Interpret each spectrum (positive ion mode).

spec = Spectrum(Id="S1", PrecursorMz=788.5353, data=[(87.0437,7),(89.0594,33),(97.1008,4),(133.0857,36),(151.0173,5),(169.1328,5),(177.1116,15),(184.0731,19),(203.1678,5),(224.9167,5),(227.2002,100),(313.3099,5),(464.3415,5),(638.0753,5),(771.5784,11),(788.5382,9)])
C38H78NO15+; most likely C38H74O15 as [M+NH4]+. No structure assigned. The spectrum may be mixed. RT = 2.6 min CE 35.
Possible structures for C38H74O15 [M+NH4]+ (probability): CCCCCCCCCCCC(=O)OCCOCCOCCOCCOCCOCCOCCOCCOCCOCCOCCOCCOC(C)=O: 0.13; CCCCCCCCCCCC(=O)OCCOCCOCCOCCOCCOCCOCCOCCOCCOCCOCCOCCC(=O)OC: 0.06; not listed: 0.81
Fragment ions: m/z 87.0437 C4H7O2+; m/z 89.0594 C4H9O2+; m/z 97.1008 C7H13+; m/z 184.0731 C9H12O4+•; m/z 227.2002 C14H27O2+; m/z 313.3099 C20H41O2+; m/z 788.5382 C38H78NO15+ precursor

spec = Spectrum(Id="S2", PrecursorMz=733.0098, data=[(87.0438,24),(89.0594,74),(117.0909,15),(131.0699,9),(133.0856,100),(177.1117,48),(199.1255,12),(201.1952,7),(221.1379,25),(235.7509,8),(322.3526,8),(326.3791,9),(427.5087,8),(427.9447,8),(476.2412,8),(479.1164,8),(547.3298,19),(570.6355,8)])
Fragments with one fitting formula: 131.0699 C6H11O3+, 117.0909 C6H13O2+, 89.0594 C4H9O2+, 87.0438 C4H7O2+. Often a marker: 89.0594 (polyethylene glycol unit); isomers are possible. The spectrum may be mixed. RT = 2.6 min CE 35.

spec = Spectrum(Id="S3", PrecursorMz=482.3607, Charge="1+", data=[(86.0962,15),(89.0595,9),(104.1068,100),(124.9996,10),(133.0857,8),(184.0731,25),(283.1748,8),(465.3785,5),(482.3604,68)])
Tentatively the lipid LPC O-16:0 (C24H52NO6P, [M+H]+). RT = 2.6 min CE 35.
Fragment ions: m/z 86.0962 C5H12N+; m/z 104.1068 C5H14NO+; m/z 124.9996 C2H6O4P+; m/z 184.0731 C5H15NO4P+; m/z 482.3604 C24H53NO6P+ precursor

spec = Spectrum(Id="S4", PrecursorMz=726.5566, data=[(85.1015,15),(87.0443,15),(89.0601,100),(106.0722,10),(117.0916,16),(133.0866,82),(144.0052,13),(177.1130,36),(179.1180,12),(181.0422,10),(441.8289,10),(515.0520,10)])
Fragments with one fitting formula: 89.0601 C4H9O2+, 87.0443 C4H7O2+, 85.1015 C6H13+. Often a marker: 89.0601 (polyethylene glycol unit); isomers are possible. RT = 2.6 min CE 35.

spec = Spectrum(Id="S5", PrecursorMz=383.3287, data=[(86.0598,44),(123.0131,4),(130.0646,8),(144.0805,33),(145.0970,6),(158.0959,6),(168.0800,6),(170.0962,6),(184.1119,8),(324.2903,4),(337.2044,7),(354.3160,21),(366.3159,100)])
Fragments with one fitting formula: 170.0962 C12H12N+, 158.0959 C11H12N+, 145.0970 C6H13N2O2+, 144.0805 C10H10N+, 130.0646 C9H8N+, 86.0598 C4H8NO+. The spectrum may be mixed. RT = 2.7 min CE 35.

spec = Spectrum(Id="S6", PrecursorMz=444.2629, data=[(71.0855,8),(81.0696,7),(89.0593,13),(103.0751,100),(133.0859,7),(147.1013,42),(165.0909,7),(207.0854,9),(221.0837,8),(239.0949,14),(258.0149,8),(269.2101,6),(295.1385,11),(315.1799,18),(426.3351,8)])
Formula candidates: C19H44NO6P2+ (score 0.31, explains 84%). Fragments with one fitting formula: 147.1013 C7H15O3+, 103.0751 C5H11O2+, 89.0593 C4H9O2+, 81.0696 C6H9+, 71.0855 C5H11+. RT = 2.7 min CE 35.

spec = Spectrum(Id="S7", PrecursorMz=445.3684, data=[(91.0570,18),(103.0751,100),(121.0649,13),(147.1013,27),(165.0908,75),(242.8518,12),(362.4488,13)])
The ion is C29H49O3+. Class: Prenol lipids. A better scan would help confirm this. RT = 2.7 min CE 35.
Possible structures for C29H48O3 [M+H]+ (probability): Cc1c(C)c2c(c(C)c1O)CC(=O)C(C)(CCCC(C)CCCC(C)CCCC(C)C)O2: 0.08; Cc1c(C)c2c(c(C)c1O)CCC(C)(CCCC(C)CCCC(C)CCCC1(C)CO1)O2 (in silico): 0.06; Cc1c(C)c2c(c(C)c1O)CCC(C)(CCCC(C)CCCC(C)CCC1OC1(C)C)O2 (in silico): 0.03; not listed: 0.83
Fragment ions: m/z 103.0751 C5H11O2+; m/z 121.0649 C8H9O+; m/z 147.1013 C7H15O3+; m/z 165.0908 C10H13O2+

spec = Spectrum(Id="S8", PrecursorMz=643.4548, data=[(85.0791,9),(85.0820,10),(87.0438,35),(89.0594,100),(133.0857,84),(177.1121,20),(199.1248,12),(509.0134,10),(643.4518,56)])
Formula candidates: C32H68O10P+ (score 0.21, explains 78%). Fragments with one fitting formula: 89.0594 C4H9O2+, 87.0438 C4H7O2+. Often a marker: 89.0594 (polyethylene glycol unit); isomers are possible. RT = 2.7 min CE 35.

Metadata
Instrument: Obitrap ID-X Tribrid
Method: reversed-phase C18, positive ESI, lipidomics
Run type: pooled QC
Sample metadata: material: Bone
Data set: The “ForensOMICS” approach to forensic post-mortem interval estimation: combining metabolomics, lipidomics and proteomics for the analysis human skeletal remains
